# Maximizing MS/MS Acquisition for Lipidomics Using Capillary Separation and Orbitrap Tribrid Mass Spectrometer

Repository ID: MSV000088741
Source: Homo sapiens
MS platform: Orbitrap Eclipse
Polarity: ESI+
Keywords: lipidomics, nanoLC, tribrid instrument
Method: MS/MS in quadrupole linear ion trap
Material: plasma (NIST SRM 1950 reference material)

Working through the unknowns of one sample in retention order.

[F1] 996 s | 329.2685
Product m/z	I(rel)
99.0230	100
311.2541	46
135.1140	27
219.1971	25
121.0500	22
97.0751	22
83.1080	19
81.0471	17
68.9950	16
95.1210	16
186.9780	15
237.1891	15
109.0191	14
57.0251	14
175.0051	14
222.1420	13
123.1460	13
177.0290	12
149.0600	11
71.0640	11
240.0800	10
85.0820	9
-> Best ion formula, uncertain: C19H37O4+.

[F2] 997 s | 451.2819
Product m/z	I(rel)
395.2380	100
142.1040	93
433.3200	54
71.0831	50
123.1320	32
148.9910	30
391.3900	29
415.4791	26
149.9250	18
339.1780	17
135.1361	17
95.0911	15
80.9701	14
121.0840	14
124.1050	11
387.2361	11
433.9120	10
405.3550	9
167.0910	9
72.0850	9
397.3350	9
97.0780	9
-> Best ion formula, uncertain: C22H44O7P+. Another ion of the same compound would help confirm this.

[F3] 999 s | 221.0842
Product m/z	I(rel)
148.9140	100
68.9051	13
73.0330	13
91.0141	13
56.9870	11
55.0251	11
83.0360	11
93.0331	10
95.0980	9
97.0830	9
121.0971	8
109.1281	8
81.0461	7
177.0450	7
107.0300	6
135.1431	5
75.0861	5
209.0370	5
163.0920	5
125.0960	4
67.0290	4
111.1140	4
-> Unknown.

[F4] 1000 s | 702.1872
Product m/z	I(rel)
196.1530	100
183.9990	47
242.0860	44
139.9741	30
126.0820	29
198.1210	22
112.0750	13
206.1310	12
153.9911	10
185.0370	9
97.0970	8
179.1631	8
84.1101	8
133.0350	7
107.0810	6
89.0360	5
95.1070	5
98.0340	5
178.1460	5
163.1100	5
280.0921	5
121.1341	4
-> No confident match or formula.

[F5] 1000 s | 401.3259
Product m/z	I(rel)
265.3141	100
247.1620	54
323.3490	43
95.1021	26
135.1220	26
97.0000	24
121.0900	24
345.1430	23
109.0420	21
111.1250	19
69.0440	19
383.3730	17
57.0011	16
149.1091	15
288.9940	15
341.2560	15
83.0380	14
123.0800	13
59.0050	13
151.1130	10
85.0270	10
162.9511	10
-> Best ion formula, uncertain: C23H45O5+. Another ion of the same compound would help confirm this. Some main peaks are unassigned, so the spectrum may be mixed.

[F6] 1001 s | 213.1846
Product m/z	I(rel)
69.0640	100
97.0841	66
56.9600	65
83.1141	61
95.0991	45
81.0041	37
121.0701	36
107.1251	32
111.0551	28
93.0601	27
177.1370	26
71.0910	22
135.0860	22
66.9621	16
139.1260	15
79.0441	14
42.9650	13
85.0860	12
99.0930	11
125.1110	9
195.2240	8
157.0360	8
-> Composition C13H25O2+; not identified further. This scan alone may not settle the call. Some main peaks are unassigned, so the spectrum may be mixed.

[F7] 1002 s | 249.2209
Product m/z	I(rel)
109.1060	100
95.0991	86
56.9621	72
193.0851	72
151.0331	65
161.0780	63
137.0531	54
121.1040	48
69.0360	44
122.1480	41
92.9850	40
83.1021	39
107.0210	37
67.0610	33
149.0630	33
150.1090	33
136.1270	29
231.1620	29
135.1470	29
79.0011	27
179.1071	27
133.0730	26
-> No confident match or formula.

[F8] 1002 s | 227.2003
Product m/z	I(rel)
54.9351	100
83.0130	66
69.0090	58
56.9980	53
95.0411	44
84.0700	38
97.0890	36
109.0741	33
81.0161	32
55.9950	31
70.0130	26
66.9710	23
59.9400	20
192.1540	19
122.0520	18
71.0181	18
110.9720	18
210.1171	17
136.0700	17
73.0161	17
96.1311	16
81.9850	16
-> Not annotated.

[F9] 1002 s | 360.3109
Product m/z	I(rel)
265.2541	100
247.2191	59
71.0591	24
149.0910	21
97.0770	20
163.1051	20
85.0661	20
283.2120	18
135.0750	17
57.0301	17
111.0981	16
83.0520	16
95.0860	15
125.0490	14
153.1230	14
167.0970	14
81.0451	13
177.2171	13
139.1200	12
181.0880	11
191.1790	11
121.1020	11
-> Best ion formula, uncertain: C20H42NO4+. Some main peaks are unassigned, so the spectrum may be mixed.

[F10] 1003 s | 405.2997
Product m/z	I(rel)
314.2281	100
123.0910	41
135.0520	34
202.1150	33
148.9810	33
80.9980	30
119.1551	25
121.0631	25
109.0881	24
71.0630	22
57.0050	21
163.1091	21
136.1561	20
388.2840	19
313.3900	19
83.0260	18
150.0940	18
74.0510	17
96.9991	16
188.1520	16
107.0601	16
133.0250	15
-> No annotation.

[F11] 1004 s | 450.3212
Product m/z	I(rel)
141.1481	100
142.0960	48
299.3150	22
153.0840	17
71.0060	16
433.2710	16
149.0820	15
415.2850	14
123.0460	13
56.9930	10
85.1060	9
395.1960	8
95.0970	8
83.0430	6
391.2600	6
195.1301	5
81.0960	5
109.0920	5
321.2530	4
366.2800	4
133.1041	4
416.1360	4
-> Best ion formula, uncertain: C26H44NO5+. Some main peaks are unassigned, so the spectrum may be mixed.

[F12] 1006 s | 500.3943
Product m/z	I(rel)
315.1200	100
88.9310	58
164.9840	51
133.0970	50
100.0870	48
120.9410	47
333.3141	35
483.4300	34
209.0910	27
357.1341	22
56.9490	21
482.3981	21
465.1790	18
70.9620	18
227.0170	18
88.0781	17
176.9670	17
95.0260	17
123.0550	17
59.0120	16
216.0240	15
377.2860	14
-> No confident match or formula.

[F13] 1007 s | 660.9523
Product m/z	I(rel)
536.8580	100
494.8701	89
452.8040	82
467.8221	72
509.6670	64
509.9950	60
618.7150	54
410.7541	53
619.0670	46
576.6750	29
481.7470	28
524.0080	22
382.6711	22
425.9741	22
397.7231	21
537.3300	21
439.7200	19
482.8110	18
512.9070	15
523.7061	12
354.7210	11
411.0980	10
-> Reads as inorganic or metal-containing ion. Estimated probability 0.65.

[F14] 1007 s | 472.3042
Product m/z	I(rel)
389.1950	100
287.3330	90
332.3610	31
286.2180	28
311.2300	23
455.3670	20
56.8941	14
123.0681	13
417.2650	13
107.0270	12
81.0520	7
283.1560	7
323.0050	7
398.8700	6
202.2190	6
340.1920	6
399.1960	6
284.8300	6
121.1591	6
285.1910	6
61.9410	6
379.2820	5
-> Best ion formula, uncertain: C26H43NNaO5+. Another ion of the same compound would help confirm this. Some main peaks are unassigned, so the spectrum may be mixed.

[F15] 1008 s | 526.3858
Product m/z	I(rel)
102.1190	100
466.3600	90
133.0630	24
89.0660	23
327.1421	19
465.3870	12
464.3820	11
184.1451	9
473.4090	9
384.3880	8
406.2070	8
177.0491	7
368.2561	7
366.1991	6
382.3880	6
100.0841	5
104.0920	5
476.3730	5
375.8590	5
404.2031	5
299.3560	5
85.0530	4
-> Best ion formula, uncertain: C26H57NO7P+. Another ion of the same compound would help confirm this.

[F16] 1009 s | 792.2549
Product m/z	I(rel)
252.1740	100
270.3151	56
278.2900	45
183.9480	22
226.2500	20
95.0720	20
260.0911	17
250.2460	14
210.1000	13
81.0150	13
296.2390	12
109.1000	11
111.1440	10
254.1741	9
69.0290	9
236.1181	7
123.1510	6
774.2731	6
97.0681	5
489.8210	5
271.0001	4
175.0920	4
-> Best ion formula, uncertain: C33H46NO21+.

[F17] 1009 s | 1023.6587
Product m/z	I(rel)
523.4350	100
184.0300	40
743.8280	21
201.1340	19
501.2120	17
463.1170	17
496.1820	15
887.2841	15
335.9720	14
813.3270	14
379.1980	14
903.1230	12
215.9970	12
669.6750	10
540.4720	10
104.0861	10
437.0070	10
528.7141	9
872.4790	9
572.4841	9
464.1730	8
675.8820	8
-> Best ion formula, uncertain: C54H96NaO16+. Another ion of the same compound would help confirm this. Some main peaks are unassigned, so the spectrum may be mixed.

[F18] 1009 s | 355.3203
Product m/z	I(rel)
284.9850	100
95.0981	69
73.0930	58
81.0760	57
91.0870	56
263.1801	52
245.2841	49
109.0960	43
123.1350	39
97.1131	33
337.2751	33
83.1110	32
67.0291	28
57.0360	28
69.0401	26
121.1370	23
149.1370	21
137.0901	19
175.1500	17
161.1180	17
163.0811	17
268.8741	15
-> Best ion formula, uncertain: C22H43O3+. May be an in-source fragment. Some main peaks are unassigned, so the spectrum may be mixed.

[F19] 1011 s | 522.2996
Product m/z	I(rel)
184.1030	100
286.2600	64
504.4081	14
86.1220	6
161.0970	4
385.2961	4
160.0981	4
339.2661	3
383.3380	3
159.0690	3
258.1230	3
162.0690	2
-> Candidate ion formulas, none certain: C27H44N3O5S+ 0.19.

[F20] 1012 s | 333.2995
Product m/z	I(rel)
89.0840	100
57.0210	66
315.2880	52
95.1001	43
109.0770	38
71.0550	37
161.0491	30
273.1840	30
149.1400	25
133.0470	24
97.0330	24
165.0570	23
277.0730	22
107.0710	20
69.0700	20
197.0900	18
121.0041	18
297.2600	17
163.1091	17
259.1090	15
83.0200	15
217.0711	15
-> Mass differences fit H2O to 315.2880.

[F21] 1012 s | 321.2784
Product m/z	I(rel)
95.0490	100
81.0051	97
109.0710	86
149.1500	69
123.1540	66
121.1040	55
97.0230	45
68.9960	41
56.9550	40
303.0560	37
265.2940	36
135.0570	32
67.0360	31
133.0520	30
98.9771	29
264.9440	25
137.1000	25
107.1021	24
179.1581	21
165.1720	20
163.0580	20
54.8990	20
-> Best ion formula, uncertain: C21H37O2+.

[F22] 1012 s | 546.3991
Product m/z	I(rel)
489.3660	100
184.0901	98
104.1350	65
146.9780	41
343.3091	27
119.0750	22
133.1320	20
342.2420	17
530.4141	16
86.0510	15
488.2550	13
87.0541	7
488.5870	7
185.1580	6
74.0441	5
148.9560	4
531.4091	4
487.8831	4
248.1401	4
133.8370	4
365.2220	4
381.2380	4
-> Best ion formula, uncertain: C29H56NO8+. This scan alone may not settle the call.
